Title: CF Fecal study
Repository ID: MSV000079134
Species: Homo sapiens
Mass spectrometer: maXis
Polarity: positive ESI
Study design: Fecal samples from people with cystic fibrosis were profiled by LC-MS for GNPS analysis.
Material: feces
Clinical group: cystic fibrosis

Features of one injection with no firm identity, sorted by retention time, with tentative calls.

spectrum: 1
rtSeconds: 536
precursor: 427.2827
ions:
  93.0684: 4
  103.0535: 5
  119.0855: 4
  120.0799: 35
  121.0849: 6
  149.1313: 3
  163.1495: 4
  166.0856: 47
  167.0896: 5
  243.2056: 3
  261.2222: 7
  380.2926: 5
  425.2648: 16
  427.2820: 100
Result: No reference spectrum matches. No confident formula. Low-mass fragments fit 120.0799 C8H10N+, 119.0855 C9H11+, 103.0535 C8H7+.

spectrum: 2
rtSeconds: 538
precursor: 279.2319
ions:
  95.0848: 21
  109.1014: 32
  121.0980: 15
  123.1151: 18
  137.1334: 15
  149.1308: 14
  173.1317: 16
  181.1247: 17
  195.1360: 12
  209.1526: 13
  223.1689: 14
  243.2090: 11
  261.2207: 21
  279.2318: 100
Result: Composition C18H31O2+; not identified further. This scan alone may not settle the call.

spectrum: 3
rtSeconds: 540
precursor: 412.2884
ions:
  104.0519: 18  # C4H10NS+
  133.0322: 36  # C5H9O2S+
  150.0573: 100  # C5H12NO2S+
  151.0603: 5
  152.0516: 6  # C8H10NS+
  179.1759: 4
  245.2256: 5  # C18H29+ loss of C5H13NO3S
  246.2310: 3
  263.2400: 6
  318.2769: 6  # C21H36NO+ loss of C2H6O2S
  364.2849: 16  # C22H38NO3+ loss of CH4S
  366.2825: 12  # C22H40NOS+ loss of CH2O2
  394.2800: 3
  412.2861: 17  # C23H42NO3S+ precursor
Result: A weak lead: FA 18:2 amide of methionine, C23H41NO3S, [M+H]+. Confidence 0.58.

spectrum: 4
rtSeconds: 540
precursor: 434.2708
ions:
  150.0572: 5  # C5H12NO2S+
  287.2310: 7
  335.2583: 15  # C21H35O3+ loss of C2H6NNaS
  386.3344: 5
  434.2696: 100  # C23H41NNaO3S+ precursor
Result: A weak lead: FA 18:2 amide of methionine, C23H41NO3S, [M+Na]+. This ion alone may not settle the call. Confidence 0.56.

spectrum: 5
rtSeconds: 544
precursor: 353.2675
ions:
  95.0861: 2  # C7H11+
  109.0999: 3  # C8H13+
  161.1318: 2  # C12H17+ loss of C7H21NaO4
  163.1490: 2
  165.1624: 4  # C12H21+ loss of C7H17NaO4
  179.1375: 2
  179.1809: 2
  203.1790: 3
  245.2236: 8
  246.2325: 2
  263.2368: 13  # C18H31O+ loss of CH7NaO3
  264.2407: 4
  337.2733: 6
  353.2661: 100  # C19H38NaO4+ precursor
Result: Best ion formula, uncertain: C19H38NaO4+. This ion alone may not settle the call. Confidence 0.67.

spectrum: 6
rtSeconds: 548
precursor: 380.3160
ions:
  118.0855: 100  # C5H12NO2+
  119.0860: 9
  147.1156: 10  # C11H15+
  149.1328: 8  # C11H17+
  215.1761: 11
  245.2252: 13  # C18H29+ loss of C5H13NO3
  263.2350: 16  # C18H31O+ loss of C5H11NO2
  271.2410: 12  # C20H31+ loss of C3H11NO3
  272.2458: 11
  289.2528: 28  # C20H33O+ loss of C3H9NO2
  290.2535: 12
  334.3102: 41  # C22H40NO+ loss of CH2O2
  378.2682: 9
  380.3156: 47  # C23H42NO3+ precursor
Result: Likely the lipid FA 18:2 amide of norvaline (C23H41NO3, [M+H]+). Confidence 0.75.

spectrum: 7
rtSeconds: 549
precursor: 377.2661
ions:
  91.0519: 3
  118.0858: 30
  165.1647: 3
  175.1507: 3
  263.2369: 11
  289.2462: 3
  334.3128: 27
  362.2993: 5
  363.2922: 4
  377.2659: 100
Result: Best ion formula, uncertain: C21H38NaO4+. This scan alone may not settle the call.

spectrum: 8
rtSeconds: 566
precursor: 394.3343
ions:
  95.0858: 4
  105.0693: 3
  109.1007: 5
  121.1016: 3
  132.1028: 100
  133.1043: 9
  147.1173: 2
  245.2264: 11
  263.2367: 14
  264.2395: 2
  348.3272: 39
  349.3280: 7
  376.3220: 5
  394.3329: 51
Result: Composition C24H44NO3+; not identified further.

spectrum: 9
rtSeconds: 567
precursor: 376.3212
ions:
  109.1013: 4  # C8H13+
  121.1005: 6  # C9H13+
  135.1175: 9  # C10H15+
  149.1319: 5  # C11H17+
  165.1645: 3
  247.2420: 26  # C18H31+ loss of C6H11NO2
  248.2455: 5
  265.2530: 100  # C18H33O+ loss of C6H9NO
  266.2557: 15
  283.2645: 7
  339.2899: 50  # C24H37N+•
  340.2928: 11
  357.3004: 14  # C24H39NO+•
  358.3019: 3
Result: Best ion formula, uncertain: C24H42NO2+. Confidence 0.65.

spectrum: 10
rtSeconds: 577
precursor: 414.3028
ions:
  101.0700: 4
  104.0526: 19  # C4H10NS+
  120.0809: 5  # C8H10N+
  133.0320: 19  # C5H9O2S+
  135.0283: 4
  150.0587: 100  # C5H12NO2S+
  151.0607: 6
  265.2523: 5  # C18H33O+ loss of C5H11NO2S
  366.3003: 21  # C22H40NO3+ loss of CH4S
  367.3048: 6
  368.2958: 4  # C22H42NOS+ loss of CH2O2
  369.2989: 4
  396.2887: 5
  414.3033: 21  # C23H44NO3S+ precursor
Result: A weak lead: FA 18:1 amide of methionine, C23H43NO3S, [M+H]+. Confidence 0.57.

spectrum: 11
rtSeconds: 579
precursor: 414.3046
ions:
  95.0860: 3
  104.0526: 23  # C4H10NS+
  133.0313: 42  # C5H9O2S+
  134.0351: 4
  150.0586: 100  # C5H12NO2S+
  151.0624: 7
  152.0547: 8
  247.2397: 3
  265.2508: 5  # C18H33O+ loss of C5H11NO2S
  320.2927: 3
  366.3004: 22  # C22H40NO3+ loss of CH4S
  367.3043: 6
  368.2979: 5  # C22H42NOS+ loss of CH2O2
  414.3026: 17  # C23H44NO3S+ precursor
Result: A weak lead: FA 18:1 amide of methionine, C23H43NO3S, [M+H]+. Confidence 0.57.

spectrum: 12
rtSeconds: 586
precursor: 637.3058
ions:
  147.1163: 14  # C11H15+
  239.0461: 12  # C11H12O4P+
  295.1063: 5  # C8H25O7P2+
  337.0235: 48
  338.0277: 6
  393.0866: 39  # C15H23O8P2+
  394.0895: 7
  469.1173: 9  # C21H27O8P2+ loss of C12H24
  470.1194: 5
  525.1792: 19  # C25H35O8P2+ loss of C8H16
  526.1832: 8
  581.2437: 27  # C29H43O8P2+ loss of C4H8
  582.2444: 10
  637.3065: 100  # C33H51O8P2+ precursor
Result: Best ion formula, uncertain: C33H51O8P2+. Confidence 0.58.
Possible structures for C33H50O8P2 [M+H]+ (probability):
CC(C)(C)c1ccc(OP2(=O)OCC3(CO2)COP(=O)(Oc2ccc(C(C)(C)C)cc2C(C)(C)C)OC3)c(C(C)(C)C)c1 47%
other 53%

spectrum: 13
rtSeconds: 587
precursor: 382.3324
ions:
  95.0872: 4
  118.0860: 100  # C5H12NO2+
  119.0913: 6
  121.0997: 9
  135.1179: 7
  149.1317: 4
  247.2410: 4  # C18H31+ loss of C5H13NO3
  248.2387: 3
  265.2530: 15  # C18H33O+ loss of C5H11NO2
  336.3249: 17  # C22H42NO+ loss of CH2O2
  337.3322: 5
  364.3223: 12  # C23H42NO2+ loss of H2O
  380.2841: 11
  382.3311: 66  # C23H44NO3+ precursor
Result: A weak lead: FA 18:1 amide of norvaline, C23H43NO3, [M+H]+. Confidence 0.61.

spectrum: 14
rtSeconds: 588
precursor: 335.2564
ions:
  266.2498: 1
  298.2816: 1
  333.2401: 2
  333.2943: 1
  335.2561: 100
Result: Composition C19H36NaO3+; not identified further. This ion alone may not settle the call.

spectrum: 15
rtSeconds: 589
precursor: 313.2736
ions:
  109.1005: 15  # C8H13+
  141.1281: 29  # C9H17O+ loss of C10H20O2
  151.1153: 13
  165.1278: 14  # C11H17O+ loss of C8H20O2
  193.1568: 13
  245.2267: 18  # C18H29+ loss of CH8O3
  246.2275: 13
  253.2524: 47  # C17H33O+ loss of C2H4O2
  263.2375: 25  # C18H31O+ loss of CH6O2
  265.2509: 14  # C18H33O+ loss of CH4O2
  279.2283: 12
  281.2468: 37  # C18H33O2+ loss of CH4O
  299.2565: 100  # C18H35O3+ loss of CH2
  300.2629: 18
Result: C19H37O3+; most likely C19H36O3 as [M+H]+. No structure assigned. Class: Fatty Acyls. Confidence 0.90.
Possible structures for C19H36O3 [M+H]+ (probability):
Methyl 10-oxooctadecanoate, CCCCCCCCC(=O)CCCCCCCCC(=O)OC 44%
other 56%

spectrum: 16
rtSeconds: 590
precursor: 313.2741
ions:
  105.0679: 14
  141.1277: 29  # C9H17O+ loss of C10H20O2
  149.1317: 18  # C11H17+ loss of C8H20O3
  175.1525: 14
  181.1544: 14
  235.2432: 14
  245.2262: 28  # C18H29+ loss of CH8O3
  247.2427: 17  # C18H31+ loss of CH6O3
  253.2534: 48  # C17H33O+ loss of C2H4O2
  263.2381: 29  # C18H31O+ loss of CH6O2
  265.2510: 17  # C18H33O+ loss of CH4O2
  281.2457: 42  # C18H33O2+ loss of CH4O
  299.2587: 100  # C18H35O3+ loss of CH2
  300.2610: 25
Result: C19H37O3+; most likely C19H36O3 as [M+H]+. No structure assigned. Class: Fatty Acyls. Confidence 0.88.
Possible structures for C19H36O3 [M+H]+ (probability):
Methyl 10-oxooctadecanoate, CCCCCCCCC(=O)CCCCCCCCC(=O)OC 30%
other 70%

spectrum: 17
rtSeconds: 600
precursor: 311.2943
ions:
  109.1004: 18  # C8H13+
  111.1156: 19  # C8H15+
  121.1015: 17  # C9H13+ loss of C11H26O2
  135.1165: 27  # C10H15+ loss of C10H24O2
  149.1320: 34  # C11H17+ loss of C9H22O2
  153.1263: 19  # C10H17O+ loss of C10H22O
  163.1483: 34  # C12H19+ loss of C8H20O2
  177.1658: 19
  209.1919: 17
  247.2408: 100  # C18H31+ loss of C2H8O2
  248.2442: 40
  265.2526: 92  # C18H33O+ loss of C2H6O
  270.2765: 37
  311.2932: 57  # C20H39O2+ precursor
Result: C20H39O2+; most likely C20H38O2 as [M+H]+. No structure assigned. Class: Fatty Acyls. Confidence 0.86.

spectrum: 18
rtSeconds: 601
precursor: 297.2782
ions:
  107.0861: 10  # C8H11+ loss of C11H26O2
  121.1023: 13
  149.1296: 8
  163.1478: 9  # C12H19+ loss of C7H18O2
  177.1633: 11
  239.2393: 19
  247.2417: 33  # C18H31+ loss of CH6O2
  255.2214: 7
  257.2463: 100  # C16H33O2+ loss of C3H4
  258.2491: 17
  265.2513: 18  # C18H33O+ loss of CH4O
  266.2535: 9
  275.2574: 27
  297.2776: 12  # C19H37O2+ precursor
Result: A weak lead: FA 18:1 methyl ester, C19H36O2, [M+H]+. Confidence 0.64.

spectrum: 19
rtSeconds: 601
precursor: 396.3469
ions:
  121.1032: 4
  132.1017: 100  # C6H14NO2+
  133.1045: 8
  135.1134: 3
  151.1457: 3
  247.2418: 4
  265.2545: 7
  266.2552: 3
  313.1670: 4
  350.3417: 31  # C23H44NO+ loss of CH2O2
  351.3436: 5
  378.3346: 9  # C24H44NO2+ loss of H2O
  381.3218: 3
  396.3480: 41  # C24H46NO3+ precursor
Result: A weak lead: FA 18:1 amide of leucine, C24H45NO3, [M+H]+. Confidence 0.65.

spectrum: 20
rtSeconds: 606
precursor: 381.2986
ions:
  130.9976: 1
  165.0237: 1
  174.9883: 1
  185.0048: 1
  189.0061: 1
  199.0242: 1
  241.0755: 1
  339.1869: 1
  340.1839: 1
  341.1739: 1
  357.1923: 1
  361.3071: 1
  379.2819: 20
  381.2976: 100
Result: Composition C21H42NaO4+; not identified further. This ion alone may not settle the call.

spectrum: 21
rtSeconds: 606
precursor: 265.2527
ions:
  95.0841: 9
  107.0842: 8  # C8H11+ loss of C10H22O
  109.1008: 8  # C8H13+ loss of C10H20O
  110.1026: 7
  111.0798: 9  # C7H11O+ loss of C11H22
  121.0991: 6
  135.1163: 23  # C10H15+ loss of C8H18O
  149.1320: 11  # C11H17+ loss of C7H16O
  163.1482: 7  # C12H19+ loss of C6H14O
  165.1674: 7
  177.1673: 10
  247.2400: 49  # C18H31+ loss of H2O
  248.2465: 17
  265.2521: 100  # C18H33O+ precursor
Result: C18H33O+; most likely C18H32O as [M+H]+. No structure assigned. Confidence 0.71.

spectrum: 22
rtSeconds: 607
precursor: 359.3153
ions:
  109.0993: 8
  111.1162: 4  # C8H15+
  123.1164: 6  # C9H15+
  137.1317: 5  # C10H17+
  247.2414: 4  # C18H31+ loss of C3H12O4
  249.2560: 10  # C18H33+ loss of C3H10O4
  265.2505: 8  # C18H33O+ loss of C3H10O3
  267.2680: 54  # C18H35O+ loss of C3H8O3
  268.2704: 8
  285.2783: 12  # C18H37O2+ loss of C3H6O2
  339.2877: 7
  341.3051: 100  # C21H41O3+ loss of H2O
  342.3082: 21
  343.3105: 4
Result: Likely the lipid MG 18:0 (C21H42O4, [M+H]+). Confidence 0.74.

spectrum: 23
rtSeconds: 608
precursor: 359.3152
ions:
  95.0851: 13  # C7H11+
  109.1033: 16
  123.1154: 11
  135.1146: 10
  247.2436: 16
  249.2587: 14  # C18H33+ loss of C3H10O4
  265.2504: 33  # C18H33O+ loss of C3H10O3
  266.2571: 9
  267.2669: 53  # C18H35O+ loss of C3H8O3
  268.2692: 8
  285.2782: 13  # C18H37O2+ loss of C3H6O2
  339.2890: 28
  341.3032: 100  # C21H41O3+ loss of H2O
  342.3077: 19
Result: A weak lead: MG 18:0, C21H42O4, [M+H]+. Confidence 0.59.

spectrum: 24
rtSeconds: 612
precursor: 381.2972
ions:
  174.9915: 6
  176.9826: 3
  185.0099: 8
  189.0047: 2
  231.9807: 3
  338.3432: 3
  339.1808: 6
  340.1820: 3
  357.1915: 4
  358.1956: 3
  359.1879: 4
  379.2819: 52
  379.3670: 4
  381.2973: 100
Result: Best ion formula, uncertain: C23H41O4+. This scan alone may not settle the call.

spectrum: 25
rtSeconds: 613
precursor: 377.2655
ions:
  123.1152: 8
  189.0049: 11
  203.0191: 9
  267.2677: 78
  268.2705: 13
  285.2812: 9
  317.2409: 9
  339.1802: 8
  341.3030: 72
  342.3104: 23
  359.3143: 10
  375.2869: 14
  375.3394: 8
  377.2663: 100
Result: Best ion formula, uncertain: C21H38NaO4+. This scan alone may not settle the call.

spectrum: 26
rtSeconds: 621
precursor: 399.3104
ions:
  107.0839: 5
  117.0540: 20  # C5H9O3+
  121.1031: 6
  135.1158: 5  # C10H15+
  177.1635: 5  # C13H21+
  247.2426: 8  # C18H31+ loss of C5H12O5
  265.2544: 14
  339.2885: 66  # C21H39O3+ loss of C2H4O2
  340.2925: 16
  341.2943: 6
  381.2978: 100  # C23H41O4+ loss of H2O
  382.3026: 18
  383.3080: 5
  399.3078: 17  # C23H43O5+ precursor
Result: Best ion formula, uncertain: C23H43O5+.

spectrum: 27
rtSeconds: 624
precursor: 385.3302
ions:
  121.1022: 10
  135.1161: 16  # C10H15+
  147.1153: 7
  149.1313: 15  # C11H17+
  205.1919: 8
  275.2720: 40  # C20H35+ loss of C3H10O4
  276.2761: 8
  293.2821: 100  # C20H37O+ loss of C3H8O3
  294.2877: 14
  311.2951: 8  # C20H39O2+ loss of C3H6O2
  367.3196: 66  # C23H43O3+ loss of H2O
  368.3229: 19
  369.3237: 11
  385.3284: 10  # C23H45O4+ precursor
Result: A weak lead: MG 20:1, C23H44O4, [M+H]+. Confidence 0.60.

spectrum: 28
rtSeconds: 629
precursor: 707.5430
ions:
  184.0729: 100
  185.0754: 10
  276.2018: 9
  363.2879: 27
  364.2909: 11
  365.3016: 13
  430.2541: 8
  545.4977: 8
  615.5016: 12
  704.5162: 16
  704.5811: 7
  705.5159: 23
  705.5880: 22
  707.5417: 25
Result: Likely the lipid PC 30:0 (C38H76NO8P, [M+H]+). What was isolated is the M+1 isotope of that ion. Confidence 0.78.

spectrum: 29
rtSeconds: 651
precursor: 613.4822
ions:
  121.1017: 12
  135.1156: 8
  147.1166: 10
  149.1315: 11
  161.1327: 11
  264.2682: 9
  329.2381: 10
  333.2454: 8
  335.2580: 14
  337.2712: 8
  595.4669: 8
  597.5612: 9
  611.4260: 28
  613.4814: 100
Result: Best ion formula, uncertain: C39H65O5+.
